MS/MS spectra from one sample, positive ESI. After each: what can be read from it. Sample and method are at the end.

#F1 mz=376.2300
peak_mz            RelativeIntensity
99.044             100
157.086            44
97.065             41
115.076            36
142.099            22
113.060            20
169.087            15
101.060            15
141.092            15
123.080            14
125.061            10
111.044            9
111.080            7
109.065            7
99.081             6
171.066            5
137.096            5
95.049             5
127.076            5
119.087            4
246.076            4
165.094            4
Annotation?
Tentative formulas, best first: C16H35NNaO7+ (score 0.78, explains 97%). If right, neutral C16H35NO7, [M+Na]+. Under C16H35NNaO7+: fragments: 171.066 C8H11O4+, 169.087 C9H13O3+, 157.086 C8H13O3+, 141.092 C8H13O2+, 137.096 C9H13O+, 127.076 C7H11O2+, 125.061 C7H9O2+, 123.080 C8H11O+, 115.076 C6H11O2+, 113.060 C6H9O2+, 111.080 C7H11O+, 111.044 C6H7O2+, 109.065 C7H9O+, 101.060 C5H9O2+, 99.081 C6H11O+, 99.044 C5H7O2+, 97.065 C6H9O+, 95.049 C6H7O+. It comes off at 31 s.

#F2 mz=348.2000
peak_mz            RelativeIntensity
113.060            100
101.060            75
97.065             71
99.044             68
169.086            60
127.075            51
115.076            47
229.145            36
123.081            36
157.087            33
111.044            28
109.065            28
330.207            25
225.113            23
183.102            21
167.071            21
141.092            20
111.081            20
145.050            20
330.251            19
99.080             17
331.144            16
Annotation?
Fragments with one fitting formula: 145.050 C6H9O4+, 141.092 C8H13O2+, 123.081 C8H11O+, 115.076 C6H11O2+, 111.081 C7H11O+, 111.044 C6H7O2+, 101.060 C5H9O2+, 99.044 C5H7O2+. It comes off at 32 s.

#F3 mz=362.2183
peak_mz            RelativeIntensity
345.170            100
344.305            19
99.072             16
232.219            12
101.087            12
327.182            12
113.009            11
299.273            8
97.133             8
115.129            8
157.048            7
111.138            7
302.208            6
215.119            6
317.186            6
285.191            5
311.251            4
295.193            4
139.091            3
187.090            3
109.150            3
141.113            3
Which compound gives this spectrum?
Composition C17H32NO7+; not identified further. This scan alone may not settle the call. Much of the strong signal is not assigned to this ion. It comes off at 3 s.

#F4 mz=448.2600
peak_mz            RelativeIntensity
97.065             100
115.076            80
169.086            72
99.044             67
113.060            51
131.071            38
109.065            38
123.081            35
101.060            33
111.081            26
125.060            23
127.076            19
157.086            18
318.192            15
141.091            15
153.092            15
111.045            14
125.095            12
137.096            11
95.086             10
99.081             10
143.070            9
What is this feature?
Tentative formulas, best first: C27H34N3O3+ (score 0.70, explains 96%). If right, neutral C27H33N3O3, [M+H]+. Under C27H34N3O3+: fragments: 169.086 C9H13O3+, 157.086 C8H13O3+, 153.092 C9H13O2+, 143.070 C7H11O3+, 141.091 C8H13O2+, 137.096 C9H13O+, 131.071 C6H11O3+, 127.076 C7H11O2+, 125.060 C7H9O2+, 123.081 C8H11O+, 115.076 C6H11O2+, 113.060 C6H9O2+, 111.081 C7H11O+, 111.045 C6H7O2+, 109.065 C7H9O+, 101.060 C5H9O2+, 99.081 C6H11O+, 99.044 C5H7O2+, 97.065 C6H9O+, 95.086 C7H11+. It comes off at 31 s.

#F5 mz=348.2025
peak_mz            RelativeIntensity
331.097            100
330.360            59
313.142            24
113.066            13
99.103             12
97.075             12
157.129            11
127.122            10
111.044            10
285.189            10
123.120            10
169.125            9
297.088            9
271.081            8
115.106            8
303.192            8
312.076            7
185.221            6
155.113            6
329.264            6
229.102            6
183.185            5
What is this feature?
Ion formula probably C16H30NO7+. This scan alone may not settle the call. Much of the strong signal is not assigned to this ion. It comes off at 45 s.

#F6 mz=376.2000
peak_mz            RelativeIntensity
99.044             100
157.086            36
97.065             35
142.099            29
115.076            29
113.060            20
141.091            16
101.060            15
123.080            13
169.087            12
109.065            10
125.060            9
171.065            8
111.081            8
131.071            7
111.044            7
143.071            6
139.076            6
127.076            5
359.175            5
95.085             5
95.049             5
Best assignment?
Fragments with one fitting formula: 157.086 C8H13O3+, 143.071 C7H11O3+, 141.091 C8H13O2+, 131.071 C6H11O3+, 127.076 C7H11O2+, 125.060 C7H9O2+, 115.076 C6H11O2+, 113.060 C6H9O2+, 111.081 C7H11O+, 109.065 C7H9O+, 101.060 C5H9O2+, 99.044 C5H7O2+. Tentative formulas, best first: C16H31N3O5P+ (score 0.13, explains 100%). It comes off at 25 s.

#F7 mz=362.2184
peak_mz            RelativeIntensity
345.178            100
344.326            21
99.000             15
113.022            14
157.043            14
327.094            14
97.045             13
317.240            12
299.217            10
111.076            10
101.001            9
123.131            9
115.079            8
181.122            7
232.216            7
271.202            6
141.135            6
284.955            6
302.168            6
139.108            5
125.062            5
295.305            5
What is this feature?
Composition C17H32NO7+; not identified further. This scan alone may not settle the call. It comes off at 53 s.

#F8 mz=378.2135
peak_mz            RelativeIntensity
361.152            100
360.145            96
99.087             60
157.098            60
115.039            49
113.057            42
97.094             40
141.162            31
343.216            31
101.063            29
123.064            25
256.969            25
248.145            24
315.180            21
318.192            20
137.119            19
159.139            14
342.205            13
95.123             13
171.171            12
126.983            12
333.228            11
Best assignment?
Ion formula probably C17H32NO8+. This scan alone may not settle the call. Much of the strong signal is not assigned to this ion. It comes off at 52 s.

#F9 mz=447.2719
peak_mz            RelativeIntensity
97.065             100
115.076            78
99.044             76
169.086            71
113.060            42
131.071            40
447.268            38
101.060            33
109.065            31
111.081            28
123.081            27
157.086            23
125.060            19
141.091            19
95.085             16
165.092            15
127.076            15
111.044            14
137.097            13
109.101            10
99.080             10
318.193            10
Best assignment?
Fragments with one fitting formula: 137.097 C9H13O+, 131.071 C6H11O3+, 127.076 C7H11O2+, 125.060 C7H9O2+, 123.081 C8H11O+, 115.076 C6H11O2+, 113.060 C6H9O2+, 111.081 C7H11O+, 111.044 C6H7O2+, 109.101 C8H13+, 109.065 C7H9O+, 101.060 C5H9O2+, 99.044 C5H7O2+, 95.085 C7H11+. Tentative formulas, best first: C21H39N2O8+ (score 0.16, explains 100%). It comes off at 19 s.

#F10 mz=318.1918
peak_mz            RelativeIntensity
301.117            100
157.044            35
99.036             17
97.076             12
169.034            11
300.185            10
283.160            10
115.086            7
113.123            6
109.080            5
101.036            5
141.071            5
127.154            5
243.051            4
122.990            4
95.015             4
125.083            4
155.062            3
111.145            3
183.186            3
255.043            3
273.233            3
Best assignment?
Composition C15H28NO6+; not identified further. This scan alone may not settle the call. Much of the strong signal is not assigned to this ion. It comes off at 42 s.

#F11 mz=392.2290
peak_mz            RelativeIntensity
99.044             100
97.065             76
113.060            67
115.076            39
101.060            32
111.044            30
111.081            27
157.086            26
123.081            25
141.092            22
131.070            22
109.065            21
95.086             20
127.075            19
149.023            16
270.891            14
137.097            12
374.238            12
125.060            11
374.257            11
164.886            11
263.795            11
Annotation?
Ion formula probably C18H34NO8+. Estimated probability 0.64. It comes off at 42 s.
Assigned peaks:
  95.086 C7H11+
  97.065 C6H9O+
  99.044 C5H7O2+
  101.060 C5H9O2+
  109.065 C7H9O+
  111.044 C6H7O2+
  111.081 C7H11O+
  113.060 C6H9O2+
  115.076 C6H11O2+
  123.081 C8H11O+
  125.060 C7H9O2+
  127.075 C7H11O2+
  131.070 C6H11O3+
  137.097 C9H13O+
  141.092 C8H13O2+
  149.023 C8H5O3+
  157.086 C8H13O3+

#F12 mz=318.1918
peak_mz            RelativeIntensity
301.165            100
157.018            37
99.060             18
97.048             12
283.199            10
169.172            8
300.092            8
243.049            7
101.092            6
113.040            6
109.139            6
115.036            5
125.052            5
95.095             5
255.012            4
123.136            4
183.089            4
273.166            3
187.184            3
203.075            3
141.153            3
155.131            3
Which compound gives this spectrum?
C15H28NO6+; most likely C15H24O6 as [M+NH4]+. No structure assigned. This scan alone may not settle the call. Estimated probability 0.87. It comes off at 17 s.
Assigned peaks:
  113.040 C9H5+
  301.165 C15H25O6+ (loss of NH3)

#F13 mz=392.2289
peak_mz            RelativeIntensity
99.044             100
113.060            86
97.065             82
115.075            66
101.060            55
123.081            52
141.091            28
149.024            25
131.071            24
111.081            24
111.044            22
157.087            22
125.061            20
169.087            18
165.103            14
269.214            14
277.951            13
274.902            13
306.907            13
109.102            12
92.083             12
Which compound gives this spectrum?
Ion formula probably C18H34NO8+. Estimated probability 0.64. It comes off at 30 s.
Assigned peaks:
  97.065 C6H9O+
  99.044 C5H7O2+
  101.060 C5H9O2+
  109.102 C8H13+
  111.044 C6H7O2+
  111.081 C7H11O+
  113.060 C6H9O2+
  115.075 C6H11O2+
  123.081 C8H11O+
  131.071 C6H11O3+
  141.091 C8H13O2+
  149.024 C8H5O3+
  157.087 C8H13O3+
  169.087 C9H13O3+

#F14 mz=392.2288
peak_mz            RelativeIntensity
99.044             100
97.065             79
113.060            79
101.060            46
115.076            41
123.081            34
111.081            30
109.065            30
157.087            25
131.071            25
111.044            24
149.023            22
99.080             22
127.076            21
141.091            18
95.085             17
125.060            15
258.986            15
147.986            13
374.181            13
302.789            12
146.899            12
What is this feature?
Ion formula probably C18H34NO8+. Estimated probability 0.64. It comes off at 17 s.
Assigned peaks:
  97.065 C6H9O+
  99.044 C5H7O2+
  99.080 C6H11O+
  101.060 C5H9O2+
  109.065 C7H9O+
  111.044 C6H7O2+
  111.081 C7H11O+
  113.060 C6H9O2+
  115.076 C6H11O2+
  123.081 C8H11O+
  125.060 C7H9O2+
  127.076 C7H11O2+
  131.071 C6H11O3+
  141.091 C8H13O2+
  149.023 C8H5O3+
  157.087 C8H13O3+

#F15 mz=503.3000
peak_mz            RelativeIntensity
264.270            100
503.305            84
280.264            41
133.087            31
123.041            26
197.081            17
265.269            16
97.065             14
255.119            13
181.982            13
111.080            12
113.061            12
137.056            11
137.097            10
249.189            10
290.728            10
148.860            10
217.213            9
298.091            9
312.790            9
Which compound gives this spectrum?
Ion formula probably C29H43O7+. This scan alone may not settle the call. It comes off at 23 s.

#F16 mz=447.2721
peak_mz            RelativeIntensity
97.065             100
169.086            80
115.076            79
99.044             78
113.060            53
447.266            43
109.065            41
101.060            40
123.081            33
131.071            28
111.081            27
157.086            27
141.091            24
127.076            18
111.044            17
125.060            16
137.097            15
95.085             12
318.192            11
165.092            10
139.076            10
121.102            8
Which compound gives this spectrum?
Fragments with one fitting formula: 165.092 C10H13O2+, 157.086 C8H13O3+, 141.091 C8H13O2+, 139.076 C8H11O2+, 137.097 C9H13O+, 131.071 C6H11O3+, 127.076 C7H11O2+, 125.060 C7H9O2+, 123.081 C8H11O+, 121.102 C9H13+, 115.076 C6H11O2+, 113.060 C6H9O2+, 111.081 C7H11O+, 111.044 C6H7O2+, 109.065 C7H9O+, 101.060 C5H9O2+, 99.044 C5H7O2+, 97.065 C6H9O+, 95.085 C7H11+. Tentative formulas, best first: C21H39N2O8+ (score 0.12, explains 100%). It comes off at 49 s.

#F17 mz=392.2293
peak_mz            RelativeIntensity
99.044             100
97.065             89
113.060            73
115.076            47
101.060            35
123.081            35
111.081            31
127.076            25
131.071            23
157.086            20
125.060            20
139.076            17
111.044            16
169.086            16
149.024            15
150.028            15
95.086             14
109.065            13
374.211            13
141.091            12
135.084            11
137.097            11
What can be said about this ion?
Ion formula probably C18H34NO8+. Estimated probability 0.64. It comes off at 4 s.
Assigned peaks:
  95.086 C7H11+
  97.065 C6H9O+
  99.044 C5H7O2+
  101.060 C5H9O2+
  109.065 C7H9O+
  111.044 C6H7O2+
  111.081 C7H11O+
  113.060 C6H9O2+
  115.076 C6H11O2+
  123.081 C8H11O+
  125.060 C7H9O2+
  127.076 C7H11O2+
  131.071 C6H11O3+
  137.097 C9H13O+
  139.076 C8H11O2+
  141.091 C8H13O2+
  149.024 C8H5O3+
  157.086 C8H13O3+
  169.086 C9H13O3+

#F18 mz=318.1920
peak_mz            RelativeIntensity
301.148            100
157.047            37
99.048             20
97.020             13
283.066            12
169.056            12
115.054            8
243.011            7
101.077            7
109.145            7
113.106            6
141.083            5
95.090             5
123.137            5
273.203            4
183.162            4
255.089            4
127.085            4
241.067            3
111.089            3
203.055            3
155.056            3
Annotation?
Composition C15H28NO6+; not identified further. This scan alone may not settle the call. Much of the strong signal is not assigned to this ion. It comes off at 4 s.

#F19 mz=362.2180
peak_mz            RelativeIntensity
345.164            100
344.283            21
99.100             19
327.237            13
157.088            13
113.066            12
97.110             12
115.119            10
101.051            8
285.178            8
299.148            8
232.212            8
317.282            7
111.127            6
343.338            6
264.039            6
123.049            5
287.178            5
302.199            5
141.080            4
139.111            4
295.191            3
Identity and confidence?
Composition C17H32NO7+; not identified further. This scan alone may not settle the call. Much of the strong signal is not assigned to this ion. It comes off at 28 s.

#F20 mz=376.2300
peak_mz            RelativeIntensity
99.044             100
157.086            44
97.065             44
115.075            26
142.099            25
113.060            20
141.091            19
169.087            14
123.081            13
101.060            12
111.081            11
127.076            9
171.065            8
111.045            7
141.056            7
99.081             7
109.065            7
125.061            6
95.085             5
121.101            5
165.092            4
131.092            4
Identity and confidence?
Tentative formulas, best first: C16H35NNaO7+ (score 0.81, explains 97%). If right, neutral C16H35NO7, [M+Na]+. Under C16H35NNaO7+: assigned ions: 171.065 C8H11O4+, 169.087 C9H13O3+, 165.092 C10H13O2+, 157.086 C8H13O3+, 141.091 C8H13O2+, 141.056 C7H9O3+, 127.076 C7H11O2+, 125.061 C7H9O2+, 123.081 C8H11O+, 121.101 C9H13+, 115.075 C6H11O2+, 113.060 C6H9O2+, 111.081 C7H11O+, 111.045 C6H7O2+, 109.065 C7H9O+, 101.060 C5H9O2+, 99.081 C6H11O+, 99.044 C5H7O2+, 97.065 C6H9O+, 95.085 C7H11+. It comes off at 44 s.

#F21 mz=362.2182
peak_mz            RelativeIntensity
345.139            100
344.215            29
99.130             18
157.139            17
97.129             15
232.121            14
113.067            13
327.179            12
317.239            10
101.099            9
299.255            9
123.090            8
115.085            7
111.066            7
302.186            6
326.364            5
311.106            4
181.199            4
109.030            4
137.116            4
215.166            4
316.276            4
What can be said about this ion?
Composition C17H32NO7+; not identified further. This scan alone may not settle the call. Much of the strong signal is not assigned to this ion. It comes off at 16 s.

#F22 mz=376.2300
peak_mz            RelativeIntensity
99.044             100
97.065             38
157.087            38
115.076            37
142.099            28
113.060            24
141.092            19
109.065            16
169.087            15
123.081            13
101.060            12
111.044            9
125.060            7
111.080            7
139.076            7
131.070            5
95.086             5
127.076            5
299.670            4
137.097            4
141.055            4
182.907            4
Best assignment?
Tentative formulas, best first: C16H35NNaO7+ (score 0.78, explains 97%). If right, neutral C16H35NO7, [M+Na]+. Under C16H35NNaO7+: main product ions: 169.087 C9H13O3+, 157.087 C8H13O3+, 141.092 C8H13O2+, 139.076 C8H11O2+, 131.070 C6H11O3+, 127.076 C7H11O2+, 125.060 C7H9O2+, 123.081 C8H11O+, 115.076 C6H11O2+, 113.060 C6H9O2+, 111.080 C7H11O+, 111.044 C6H7O2+, 109.065 C7H9O+, 101.060 C5H9O2+, 99.044 C5H7O2+, 97.065 C6H9O+, 95.086 C7H11+. It comes off at 6 s.

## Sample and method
MS platform: LTQ Velos ETD
Run type: pooled QC
Method: LC-MS/MS lipidomics, positive mode
Project: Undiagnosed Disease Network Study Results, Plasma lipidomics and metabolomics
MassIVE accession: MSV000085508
